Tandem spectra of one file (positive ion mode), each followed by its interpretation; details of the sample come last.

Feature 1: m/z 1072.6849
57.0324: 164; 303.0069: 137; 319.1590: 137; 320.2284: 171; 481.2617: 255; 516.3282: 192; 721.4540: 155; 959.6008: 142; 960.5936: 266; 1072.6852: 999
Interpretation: Ion formula probably C54H95N7NaO13+. Confidence 0.58. RT 8.2 min.
Assigned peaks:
319.1590 C10H24N4NaO6+
320.2284 C13H30N5O4+
1072.6852 C54H95N7NaO13+ precursor

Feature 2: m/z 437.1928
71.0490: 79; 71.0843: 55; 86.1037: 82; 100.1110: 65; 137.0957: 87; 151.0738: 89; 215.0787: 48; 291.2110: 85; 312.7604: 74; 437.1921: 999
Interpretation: Ion formula probably C24H30NaO6+. This scan alone may not settle the call. RT 8.2 min.

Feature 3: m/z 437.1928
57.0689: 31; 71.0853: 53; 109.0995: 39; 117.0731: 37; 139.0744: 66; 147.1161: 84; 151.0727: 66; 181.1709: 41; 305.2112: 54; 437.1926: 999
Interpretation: Ion formula probably C24H30NaO6+. This scan alone may not settle the call. Confidence 0.70. RT 8.2 min.
Possible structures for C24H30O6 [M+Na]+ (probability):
Eplerenone, COC(=O)C1CC2=CC(=O)CCC2(C)C23OC2CC2(C)C(CCC24CCC(=O)O4)C13: 0.28
something else: 0.72
Assigned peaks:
57.0689 C4H9+
71.0853 C5H11+
139.0744 C8H11O2+
147.1161 C11H15+
151.0727 C7H12NaO2+
437.1926 C24H30NaO6+ precursor

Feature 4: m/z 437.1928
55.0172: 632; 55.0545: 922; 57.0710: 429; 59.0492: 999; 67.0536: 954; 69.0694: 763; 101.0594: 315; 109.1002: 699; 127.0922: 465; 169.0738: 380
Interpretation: Ion formula probably C24H30NaO6+. This scan alone may not settle the call. Confidence 0.86. RT 8.2 min.
Possible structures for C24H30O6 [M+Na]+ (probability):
Eplerenone, COC(=O)C1CC2=CC(=O)CCC2(C)C23OC2CC2(C)C(CCC24CCC(=O)O4)C13: 0.26
something else: 0.74
Assigned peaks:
55.0172 C3H3O+
55.0545 C4H7+
59.0492 C3H7O+
67.0536 C5H7+
69.0694 C5H9+
101.0594 C5H9O2+
109.1002 C8H13+

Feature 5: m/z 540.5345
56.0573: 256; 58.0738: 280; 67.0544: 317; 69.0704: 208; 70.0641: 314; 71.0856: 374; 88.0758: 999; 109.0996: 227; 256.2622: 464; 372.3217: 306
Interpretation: Ion formula probably C34H70NO3+. Confidence 0.86. RT 8.2 min.
Assigned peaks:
67.0544 C5H7+
69.0704 C5H9+
71.0856 C5H11+
256.2622 C16H34NO+

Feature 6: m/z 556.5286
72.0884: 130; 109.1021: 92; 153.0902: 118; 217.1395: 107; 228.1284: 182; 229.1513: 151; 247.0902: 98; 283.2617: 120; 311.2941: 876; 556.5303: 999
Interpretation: Ion formula probably C34H70NO4+. Confidence 0.51. RT 8.2 min.
Assigned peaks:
153.0902 C9H13O2+
283.2617 C18H35O2+
311.2941 C20H39O2+
556.5303 C34H70NO4+ precursor

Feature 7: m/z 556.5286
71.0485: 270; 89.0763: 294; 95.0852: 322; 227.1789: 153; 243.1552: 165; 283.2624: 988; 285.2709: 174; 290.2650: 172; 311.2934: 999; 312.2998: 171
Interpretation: Ion formula probably C34H70NO4+. Confidence 0.58. RT 8.2 min.
Assigned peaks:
71.0485 C4H7O+
95.0852 C7H11+
227.1789 C17H23+
283.2624 C18H35O2+
311.2934 C20H39O2+

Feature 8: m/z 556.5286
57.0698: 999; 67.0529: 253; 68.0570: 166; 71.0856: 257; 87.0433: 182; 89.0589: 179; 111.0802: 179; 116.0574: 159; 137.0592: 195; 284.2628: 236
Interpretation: Ion formula probably C34H70NO4+. Confidence 0.62. RT 8.2 min.
Assigned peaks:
57.0698 C4H9+
71.0856 C5H11+
87.0433 C4H7O2+
111.0802 C7H11O+
137.0592 C8H9O2+

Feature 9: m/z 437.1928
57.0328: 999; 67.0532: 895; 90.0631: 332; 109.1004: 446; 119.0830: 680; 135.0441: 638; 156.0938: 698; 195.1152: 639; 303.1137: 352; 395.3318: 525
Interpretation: [M+Na]+ of C24H30O6, probably Eplerenone, COC(=O)C1CC2=CC(=O)CCC2(C)C23OC2CC2(C)C(CCC24CCC(=O)O4)C13. This scan alone may not settle the call. Confidence 0.78. RT 8.2 min.
Possible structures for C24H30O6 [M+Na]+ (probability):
Eplerenone, COC(=O)C1CC2=CC(=O)CCC2(C)C23OC2CC2(C)C(CCC24CCC(=O)O4)C13: 0.78
something else: 0.22
Assigned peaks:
57.0328 C3H5O+
67.0532 C5H7+
109.1004 C8H13+
135.0441 C8H7O2+
156.0938 C12H12+•

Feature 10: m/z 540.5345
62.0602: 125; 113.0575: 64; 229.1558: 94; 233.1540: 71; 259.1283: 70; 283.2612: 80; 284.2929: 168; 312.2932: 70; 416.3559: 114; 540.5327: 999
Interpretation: Ion formula C34H70NO3+; adduct and structure open. This scan alone may not settle the call. RT 8.2 min.

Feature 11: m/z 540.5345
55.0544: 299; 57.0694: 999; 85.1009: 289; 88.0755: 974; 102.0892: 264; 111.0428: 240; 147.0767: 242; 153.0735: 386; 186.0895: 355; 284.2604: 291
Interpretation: Ion formula probably C34H70NO3+. Confidence 0.73. RT 8.2 min.
Assigned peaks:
55.0544 C4H7+
57.0694 C4H9+
85.1009 C6H13+

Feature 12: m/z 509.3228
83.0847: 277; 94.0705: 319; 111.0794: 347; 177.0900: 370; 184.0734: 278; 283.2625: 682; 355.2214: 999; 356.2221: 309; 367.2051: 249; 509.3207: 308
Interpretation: Ion formula probably C30H46NaO5+. This scan alone may not settle the call. RT 8.2 min.

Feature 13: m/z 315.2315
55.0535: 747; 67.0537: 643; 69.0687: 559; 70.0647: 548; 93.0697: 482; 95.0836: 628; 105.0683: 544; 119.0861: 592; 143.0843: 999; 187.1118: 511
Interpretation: By mass alone: 119.0861 C9H11+, 93.0697 C7H9+, 70.0647 C4H8N+, 67.0537 C5H7+, 55.0535 C4H7+. Commonly read as 70.0647 (proline immonium), though other structures fit. RT 8.2 min.

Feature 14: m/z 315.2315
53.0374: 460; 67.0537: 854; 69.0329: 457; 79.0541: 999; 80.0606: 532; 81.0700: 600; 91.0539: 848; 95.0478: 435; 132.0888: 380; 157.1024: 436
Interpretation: Ion formula C21H31O2+; adduct and structure open. RT 8.2 min.

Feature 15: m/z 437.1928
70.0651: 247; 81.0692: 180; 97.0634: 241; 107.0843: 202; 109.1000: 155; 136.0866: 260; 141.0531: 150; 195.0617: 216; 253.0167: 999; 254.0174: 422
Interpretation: By mass alone: 136.0866 C7H10N3+, 81.0692 C6H9+, 70.0651 C4H8N+. Commonly read as 70.0651 (proline immonium), though other structures fit. RT 8.3 min.

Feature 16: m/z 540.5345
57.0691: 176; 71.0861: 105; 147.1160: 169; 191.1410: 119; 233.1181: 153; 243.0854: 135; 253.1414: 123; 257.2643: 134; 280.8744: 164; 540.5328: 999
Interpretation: Ion formula probably C34H70NO3+. RT 8.3 min.

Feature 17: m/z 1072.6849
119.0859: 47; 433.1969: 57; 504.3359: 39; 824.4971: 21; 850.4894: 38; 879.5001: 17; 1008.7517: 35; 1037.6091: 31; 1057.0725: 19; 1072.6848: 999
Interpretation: Ion formula probably C54H95N7NaO13+. This scan alone may not settle the call. Confidence 0.71. RT 8.3 min.
Assigned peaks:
119.0859 C9H11+
879.5001 C41H72N6NaO13+
1072.6848 C54H95N7NaO13+ precursor

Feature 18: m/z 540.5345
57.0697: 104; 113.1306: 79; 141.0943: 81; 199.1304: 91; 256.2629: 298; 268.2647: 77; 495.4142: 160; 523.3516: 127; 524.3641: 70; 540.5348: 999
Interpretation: Ion formula probably C34H70NO3+. RT 8.3 min.

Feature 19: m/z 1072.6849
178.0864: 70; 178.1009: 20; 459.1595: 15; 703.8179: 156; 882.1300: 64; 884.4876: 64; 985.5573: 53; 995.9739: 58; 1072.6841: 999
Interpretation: Ion formula probably C54H95N7NaO13+. This scan alone may not settle the call. RT 8.3 min.

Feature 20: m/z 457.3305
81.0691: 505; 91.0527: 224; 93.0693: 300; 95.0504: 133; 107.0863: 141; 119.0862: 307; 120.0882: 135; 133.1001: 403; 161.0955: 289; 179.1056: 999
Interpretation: Ion formula probably C29H45O4+. This scan alone may not settle the call. Confidence 0.85. RT 8.3 min.
Assigned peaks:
81.0691 C6H9+
93.0693 C7H9+
107.0863 C8H11+
119.0862 C9H11+
161.0955 C11H13O+
179.1056 C11H15O2+

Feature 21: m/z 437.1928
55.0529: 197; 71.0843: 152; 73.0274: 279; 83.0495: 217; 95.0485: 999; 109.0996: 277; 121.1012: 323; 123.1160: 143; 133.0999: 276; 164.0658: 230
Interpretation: Tentatively Eplerenone, COC(=O)C1CC2=CC(=O)CCC2(C)C23OC2CC2(C)C(CCC24CCC(=O)O4)C13 (C24H30O6, [M+Na]+). This scan alone may not settle the call. Confidence 0.52. RT 8.3 min.
Possible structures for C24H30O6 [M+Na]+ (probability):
Eplerenone, COC(=O)C1CC2=CC(=O)CCC2(C)C23OC2CC2(C)C(CCC24CCC(=O)O4)C13: 0.52
something else: 0.48
Assigned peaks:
73.0274 C3H5O2+
83.0495 C5H7O+
95.0485 C6H7O+
121.1012 C9H13+
123.1160 C9H15+

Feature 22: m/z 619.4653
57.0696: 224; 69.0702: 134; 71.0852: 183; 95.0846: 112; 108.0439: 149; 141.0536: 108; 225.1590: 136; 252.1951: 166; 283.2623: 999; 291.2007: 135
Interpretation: Likely formula C34H64N2O6 ([M+Na]+, ion C34H64N2NaO6+). This scan alone may not settle the call. Confidence 0.74. RT 8.4 min.
Assigned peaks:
57.0696 C4H9+
69.0702 C5H9+
71.0852 C5H11+
95.0846 C7H11+
108.0439 C6H6NO+
141.0536 C7H9O3+
225.1590 C12H21N2O2+
252.1951 C15H26NO2+
283.2623 C18H35O2+

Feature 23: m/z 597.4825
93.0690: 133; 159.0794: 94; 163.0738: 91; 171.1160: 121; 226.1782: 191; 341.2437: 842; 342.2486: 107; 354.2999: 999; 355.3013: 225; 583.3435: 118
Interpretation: Ion formula probably C34H65N2O6+. Another ion of the same compound would help confirm this. Confidence 0.77. RT 8.4 min.
Assigned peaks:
93.0690 C7H9+
159.0794 C11H11O+
171.1160 C13H15+
341.2437 C18H33N2O4+
354.2999 C21H40NO3+

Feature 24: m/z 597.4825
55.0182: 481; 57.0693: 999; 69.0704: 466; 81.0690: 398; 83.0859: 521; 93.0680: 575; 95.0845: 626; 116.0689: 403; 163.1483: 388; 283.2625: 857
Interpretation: Ion formula probably C34H65N2O6+. Another ion of the same compound would help confirm this. Confidence 0.74. RT 8.4 min.
Assigned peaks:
55.0182 C3H3O+
57.0693 C4H9+
69.0704 C5H9+
81.0690 C6H9+
83.0859 C6H11+
95.0845 C7H11+
163.1483 C12H19+
283.2625 C18H35O2+

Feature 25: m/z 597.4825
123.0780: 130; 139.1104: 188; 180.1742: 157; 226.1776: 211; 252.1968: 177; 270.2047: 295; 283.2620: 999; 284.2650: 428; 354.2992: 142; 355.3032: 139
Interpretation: Ion formula probably C34H65N2O6+. Another ion of the same compound would help confirm this. Confidence 0.65. RT 8.4 min.
Assigned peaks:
180.1742 C12H22N+
252.1968 C15H26NO2+
270.2047 C15H28NO3+
283.2620 C18H35O2+
354.2992 C21H40NO3+

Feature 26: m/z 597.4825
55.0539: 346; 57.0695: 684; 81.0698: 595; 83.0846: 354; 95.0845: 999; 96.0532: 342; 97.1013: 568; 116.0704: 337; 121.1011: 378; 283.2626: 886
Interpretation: Ion formula probably C34H65N2O6+. Another ion of the same compound would help confirm this. Confidence 0.64. RT 8.4 min.
Assigned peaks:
55.0539 C4H7+
57.0695 C4H9+
81.0698 C6H9+
83.0846 C6H11+
95.0845 C7H11+
97.1013 C7H13+
116.0704 C5H10NO2+
121.1011 C9H13+
283.2626 C18H35O2+

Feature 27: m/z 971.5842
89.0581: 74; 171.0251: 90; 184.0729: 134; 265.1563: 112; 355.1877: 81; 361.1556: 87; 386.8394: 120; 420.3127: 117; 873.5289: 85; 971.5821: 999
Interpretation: No annotation. RT 8.4 min.

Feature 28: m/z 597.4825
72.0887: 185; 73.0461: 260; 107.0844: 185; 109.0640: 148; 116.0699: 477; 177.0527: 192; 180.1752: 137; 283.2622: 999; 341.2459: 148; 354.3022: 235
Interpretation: Likely formula C34H64N2O6 ([M+H]+, ion C34H65N2O6+). Another ion of the same compound would help confirm this. Confidence 0.70. RT 8.4 min.
Assigned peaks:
109.0640 C7H9O+
116.0699 C5H10NO2+
180.1752 C12H22N+
283.2622 C18H35O2+

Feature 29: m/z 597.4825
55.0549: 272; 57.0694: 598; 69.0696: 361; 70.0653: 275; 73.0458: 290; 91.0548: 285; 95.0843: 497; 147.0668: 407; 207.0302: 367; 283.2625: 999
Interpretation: Likely formula C34H64N2O6 ([M+H]+, ion C34H65N2O6+). Another ion of the same compound would help confirm this. Confidence 0.70. RT 8.4 min.
Assigned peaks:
55.0549 C4H7+
57.0694 C4H9+
69.0696 C5H9+
70.0653 C4H8N+
91.0548 C7H7+
283.2625 C18H35O2+

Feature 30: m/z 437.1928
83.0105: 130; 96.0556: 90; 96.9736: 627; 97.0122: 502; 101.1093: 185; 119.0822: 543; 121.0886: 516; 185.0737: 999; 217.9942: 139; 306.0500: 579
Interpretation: Ion formula probably C24H30NaO6+. This scan alone may not settle the call. Much of the strong signal is not assigned to this ion. RT 8.4 min.

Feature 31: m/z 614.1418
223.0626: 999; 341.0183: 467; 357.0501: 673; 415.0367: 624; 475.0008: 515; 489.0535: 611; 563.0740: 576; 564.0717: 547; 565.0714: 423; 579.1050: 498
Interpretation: Likely siloxane background ion. This scan alone may not settle the call. Confidence 0.93. RT 8.4 min.

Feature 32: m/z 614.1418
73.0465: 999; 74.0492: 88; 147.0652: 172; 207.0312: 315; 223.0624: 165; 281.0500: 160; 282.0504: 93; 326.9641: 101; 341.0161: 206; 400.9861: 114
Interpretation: Likely siloxane background ion. Confidence 0.95. RT 8.4 min.

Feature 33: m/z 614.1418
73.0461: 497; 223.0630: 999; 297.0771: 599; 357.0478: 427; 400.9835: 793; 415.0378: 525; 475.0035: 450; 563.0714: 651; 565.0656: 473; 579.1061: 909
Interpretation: Likely siloxane background ion. This scan alone may not settle the call. Confidence 0.93. RT 8.5 min.

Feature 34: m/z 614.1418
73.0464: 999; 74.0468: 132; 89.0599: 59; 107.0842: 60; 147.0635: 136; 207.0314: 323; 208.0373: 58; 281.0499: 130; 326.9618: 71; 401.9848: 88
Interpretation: Likely siloxane background ion. This scan alone may not settle the call. Confidence 0.93. RT 8.5 min.

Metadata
Source: Tunicata
Mass spectrometer: 6545 Q-TOF LC/MS
Preparation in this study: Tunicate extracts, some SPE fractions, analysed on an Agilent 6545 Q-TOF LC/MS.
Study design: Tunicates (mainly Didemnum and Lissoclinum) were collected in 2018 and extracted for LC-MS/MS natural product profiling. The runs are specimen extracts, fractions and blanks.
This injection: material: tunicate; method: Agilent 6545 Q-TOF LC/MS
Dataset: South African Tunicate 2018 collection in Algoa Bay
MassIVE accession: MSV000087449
